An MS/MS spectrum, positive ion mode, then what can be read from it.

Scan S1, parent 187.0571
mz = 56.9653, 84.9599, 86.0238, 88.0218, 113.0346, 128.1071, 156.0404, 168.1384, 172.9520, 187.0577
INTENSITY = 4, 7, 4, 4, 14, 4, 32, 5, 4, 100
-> Ion formula probably C6H12NaO5+. The call may need more than this one scan. Retention 0.4 min.

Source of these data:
Source: Mus musculus
Acquired on: Q Exactive
Material: serum
Treatment: control (no sleep deprivation)
Method: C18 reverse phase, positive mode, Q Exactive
Health: healthy
Extract: methanol-water (4:1)
Strain: C57BL/6N
Project: ONR Primary - plasma
Keywords: sleep, GNPS, plasma, metabolomics
